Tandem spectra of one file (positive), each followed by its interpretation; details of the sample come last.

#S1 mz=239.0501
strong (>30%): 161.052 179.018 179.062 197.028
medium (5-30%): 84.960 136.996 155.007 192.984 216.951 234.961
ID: Unassigned. RT 0.2 min.

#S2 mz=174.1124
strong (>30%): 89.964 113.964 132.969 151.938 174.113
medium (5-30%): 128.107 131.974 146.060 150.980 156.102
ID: C8H16NO3+; most likely C8H15NO3 as [M+H]+. No structure assigned. RT 0.2 min.

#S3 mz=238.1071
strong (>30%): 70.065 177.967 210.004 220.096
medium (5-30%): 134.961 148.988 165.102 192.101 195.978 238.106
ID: C12H16NO4+; most likely C12H15NO4 as [M+H]+. No structure assigned. Much of the strong signal is not assigned to this ion. RT 0.2 min.

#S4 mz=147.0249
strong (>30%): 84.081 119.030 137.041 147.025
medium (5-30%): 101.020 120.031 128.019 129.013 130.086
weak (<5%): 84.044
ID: Likely magnesium adduct ion: MgC2H7N2O4+. (p = 0.55). RT 0.2 min.

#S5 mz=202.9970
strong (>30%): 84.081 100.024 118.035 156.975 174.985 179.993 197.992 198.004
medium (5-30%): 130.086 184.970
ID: Unassigned. RT 0.2 min.

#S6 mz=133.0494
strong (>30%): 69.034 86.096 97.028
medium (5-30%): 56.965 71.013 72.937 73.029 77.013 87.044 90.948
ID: Losses from the precursor: 2 H2O to 97.028, CH2O2 to 87.044, C2H4O2 to 73.029, CH2O2 + H2O to 69.034. By mass alone: 87.044 C4H7O2+, 73.029 C3H5O2+, 71.013 C3H3O2+, 69.034 C4H5O+. RT 0.1 min.

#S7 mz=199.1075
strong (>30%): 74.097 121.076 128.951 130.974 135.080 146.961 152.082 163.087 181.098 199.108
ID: The ion is C9H15N2O3+. This scan alone may not settle the call. RT 0.1 min.

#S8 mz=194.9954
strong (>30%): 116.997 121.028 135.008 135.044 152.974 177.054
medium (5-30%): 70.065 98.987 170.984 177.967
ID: Likely calcium adduct ion: CaC2H8N4O2Cl+. (p = 0.67). RT 0.1 min.

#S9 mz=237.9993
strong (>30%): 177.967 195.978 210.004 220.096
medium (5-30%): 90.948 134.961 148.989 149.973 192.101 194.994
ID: Reads as inorganic or metal-containing ion. (p = 0.80). RT 0.1 min.

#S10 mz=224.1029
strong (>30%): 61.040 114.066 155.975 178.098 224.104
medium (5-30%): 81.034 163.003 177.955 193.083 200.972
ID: Best ion formula, uncertain: C10H14N3O3+. This ion alone may not settle the call. (p = 0.69). RT 0.1 min.
Peak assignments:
- 224.104 C10H14N3O3+ (precursor)
- 178.098 C9H12N3O+
- 114.066 C4H8N3O+
- 81.034 C5H5O+

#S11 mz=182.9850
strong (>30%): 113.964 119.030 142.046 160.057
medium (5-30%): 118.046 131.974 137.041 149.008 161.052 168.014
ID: Reads as inorganic or metal-containing ion. This scan alone may not settle the call. (p = 0.78). RT 0.2 min.

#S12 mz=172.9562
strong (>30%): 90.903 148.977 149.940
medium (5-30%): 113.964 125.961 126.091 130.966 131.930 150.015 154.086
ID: Reads as inorganic or metal-containing ion. (p = 0.80). RT 0.1 min.

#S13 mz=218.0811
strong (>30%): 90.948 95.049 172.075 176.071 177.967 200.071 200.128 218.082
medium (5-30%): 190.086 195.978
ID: Best ion formula, uncertain: C12H12NO3+. (p = 0.55). RT 0.1 min.
Peak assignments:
- 218.082 C12H12NO3+ (precursor)
- 200.071 C12H10NO2+
- 190.086 C11H12NO2+
- 176.071 C10H10NO2+
- 172.075 C11H10NO+
- 95.049 C6H7O+

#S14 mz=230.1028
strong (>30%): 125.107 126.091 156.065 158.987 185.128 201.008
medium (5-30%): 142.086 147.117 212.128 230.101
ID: By mass alone: 142.086 C7H12NO2+, 126.091 C7H12NO+, 125.107 C7H13N2+. RT 0.1 min.

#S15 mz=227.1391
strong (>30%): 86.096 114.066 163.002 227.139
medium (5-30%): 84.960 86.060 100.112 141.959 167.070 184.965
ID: Best ion formula, uncertain: C11H19N2O3+. This ion alone may not settle the call. RT 0.1 min.

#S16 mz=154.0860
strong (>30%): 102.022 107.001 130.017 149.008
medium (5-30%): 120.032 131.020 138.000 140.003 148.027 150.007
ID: The ion is C8H12NO2+. This scan alone may not settle the call. Much of the strong signal is not assigned to this ion. RT 0.2 min.

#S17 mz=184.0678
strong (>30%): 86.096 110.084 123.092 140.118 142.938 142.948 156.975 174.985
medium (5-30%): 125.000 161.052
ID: By mass alone: 123.092 C7H11N2+. RT 0.2 min.

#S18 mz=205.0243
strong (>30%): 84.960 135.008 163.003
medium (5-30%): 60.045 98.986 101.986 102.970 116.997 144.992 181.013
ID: Likely calcium adduct ion: CaC3H9N4O4+. (p = 0.82). RT 0.2 min.

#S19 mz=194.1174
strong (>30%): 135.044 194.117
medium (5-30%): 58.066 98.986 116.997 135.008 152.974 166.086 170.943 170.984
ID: The ion is C11H16NO2+. RT 0.1 min.

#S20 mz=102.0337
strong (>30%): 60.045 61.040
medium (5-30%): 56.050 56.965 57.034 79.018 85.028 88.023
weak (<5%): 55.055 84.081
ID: Unassigned. RT 0.1 min.

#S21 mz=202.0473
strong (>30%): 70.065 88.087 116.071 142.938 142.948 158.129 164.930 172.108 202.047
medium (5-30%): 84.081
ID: The ion is C9H9NNaO3+. This ion alone may not settle the call. Much of the strong signal is not assigned to this ion. RT 0.2 min.

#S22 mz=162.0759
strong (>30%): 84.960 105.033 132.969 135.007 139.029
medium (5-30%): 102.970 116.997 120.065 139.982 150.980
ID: C6H12NO4+; most likely C6H11NO4 as [M+H]+. No structure assigned. Much of the strong signal is not assigned to this ion. RT 0.1 min.

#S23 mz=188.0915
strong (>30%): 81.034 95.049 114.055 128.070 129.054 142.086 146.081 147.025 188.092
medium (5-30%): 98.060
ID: C8H14NO4+; most likely C8H13NO4 as [M+H]+. No structure assigned. (p = 0.77). RT 0.1 min.
Peak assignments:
- 188.092 C8H14NO4+ (precursor)
- 146.081 C6H12NO3+
- 142.086 C7H12NO2+
- 129.054 C6H9O3+
- 128.070 C6H10NO2+
- 114.055 C5H8NO2+
- 98.060 C5H8NO+
- 95.049 C6H7O+
- 81.034 C5H5O+

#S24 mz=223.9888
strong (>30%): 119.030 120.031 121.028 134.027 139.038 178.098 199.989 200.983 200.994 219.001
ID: Reads as inorganic or metal-containing ion. This scan alone may not settle the call. (p = 0.56). RT 0.2 min.

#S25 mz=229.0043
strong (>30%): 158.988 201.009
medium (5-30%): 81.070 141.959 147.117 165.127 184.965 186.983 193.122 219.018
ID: Losses from the precursor: CO to 201.009. RT 0.2 min.

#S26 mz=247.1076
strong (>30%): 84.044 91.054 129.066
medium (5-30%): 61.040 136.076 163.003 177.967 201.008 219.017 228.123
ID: [M+H]+ of C13H14N2O3; probably Antineoplaston A10, O=C1CCC(NC(=O)Cc2ccccc2)C(=O)N1 or a near isomer. (p = 0.78). RT 0.1 min.
Ranked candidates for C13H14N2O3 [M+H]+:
- Antineoplaston A10, O=C1CCC(NC(=O)Cc2ccccc2)C(=O)N1, p=0.41
- O=C1CCC(NC(=O)C2=CC=CCC=C2)C(=O)N1, p=0.04
- none of these, p=0.55
Peak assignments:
- 136.076 C8H10NO+
- 129.066 C5H9N2O2+
- 91.054 C7H7+
- 84.044 C4H6NO+

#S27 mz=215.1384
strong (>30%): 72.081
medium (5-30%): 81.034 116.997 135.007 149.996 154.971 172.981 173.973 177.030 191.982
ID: Best ion formula, uncertain: C10H19N2O3+. This scan alone may not settle the call. RT 0.2 min.

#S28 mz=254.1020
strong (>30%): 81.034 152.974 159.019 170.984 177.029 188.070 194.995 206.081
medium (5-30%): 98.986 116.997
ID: Likely calcium adduct ion: CaC6H20N3O5+. (p = 0.61). RT 0.1 min.

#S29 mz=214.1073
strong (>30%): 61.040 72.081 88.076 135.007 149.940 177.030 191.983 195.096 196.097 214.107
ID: Best ion formula, uncertain: C10H16NO4+. (p = 0.87). RT 0.1 min.
Peak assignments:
- 214.107 C10H16NO4+ (precursor)
- 196.097 C10H14NO3+
- 88.076 C4H10NO+
- 72.081 C4H10N+

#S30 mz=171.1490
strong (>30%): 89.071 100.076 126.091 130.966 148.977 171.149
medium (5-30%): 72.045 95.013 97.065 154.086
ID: The ion is C9H19N2O+. This scan alone may not settle the call. RT 0.1 min.

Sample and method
Organism or sample type: Homo sapiens
Acquired on: Q Exactive
Clinical group: type 1 diabetes, overweight
Method: C18 RP-UHPLC, positive mode, Q Exactive
Material: urine
Project: IIN - Seed Urine Data
Keywords: Urine, Diabetes, Human
